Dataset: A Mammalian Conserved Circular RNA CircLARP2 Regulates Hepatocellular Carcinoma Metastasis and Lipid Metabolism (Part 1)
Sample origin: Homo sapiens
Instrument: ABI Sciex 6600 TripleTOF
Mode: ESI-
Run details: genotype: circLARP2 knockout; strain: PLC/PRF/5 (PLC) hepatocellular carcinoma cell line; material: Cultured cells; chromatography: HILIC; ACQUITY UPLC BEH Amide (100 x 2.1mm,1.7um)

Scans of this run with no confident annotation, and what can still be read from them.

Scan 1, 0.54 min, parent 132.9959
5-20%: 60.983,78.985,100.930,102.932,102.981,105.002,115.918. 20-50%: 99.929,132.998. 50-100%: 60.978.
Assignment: Reads as inorganic or metal-containing ion.

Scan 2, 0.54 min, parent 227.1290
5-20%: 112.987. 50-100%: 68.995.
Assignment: Tentative composition C12H19O4-. Much of the strong signal is not assigned to this ion.

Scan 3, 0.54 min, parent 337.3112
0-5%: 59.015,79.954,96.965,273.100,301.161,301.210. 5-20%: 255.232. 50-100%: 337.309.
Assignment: Tentative composition C22H41O2-. A better scan would help confirm this.

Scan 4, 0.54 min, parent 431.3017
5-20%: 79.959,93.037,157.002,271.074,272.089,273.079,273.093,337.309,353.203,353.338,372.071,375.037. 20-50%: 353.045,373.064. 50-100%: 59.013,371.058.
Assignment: Tentative composition C23H43O7-. Much of the strong signal is not assigned to this ion. The spectrum may be mixed.

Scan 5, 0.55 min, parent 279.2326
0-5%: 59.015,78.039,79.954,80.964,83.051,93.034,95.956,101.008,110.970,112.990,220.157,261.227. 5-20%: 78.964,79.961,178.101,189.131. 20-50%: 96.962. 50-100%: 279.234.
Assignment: Tentative composition C18H31O2-. A better scan would help confirm this.

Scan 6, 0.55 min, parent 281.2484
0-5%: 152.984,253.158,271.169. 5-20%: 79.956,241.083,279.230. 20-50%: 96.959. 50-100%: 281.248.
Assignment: The ion is C18H33O2-. Possibly formed in the source.

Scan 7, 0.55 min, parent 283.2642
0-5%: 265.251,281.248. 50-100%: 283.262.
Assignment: Tentative composition C18H35O2-. A better scan would help confirm this.

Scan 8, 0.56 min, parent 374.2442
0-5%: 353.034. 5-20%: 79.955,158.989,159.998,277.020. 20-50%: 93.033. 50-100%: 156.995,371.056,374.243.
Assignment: Tentative composition C21H32N3O3-. A better scan would help confirm this. Much of the strong signal is not assigned to this ion. The spectrum may be mixed.
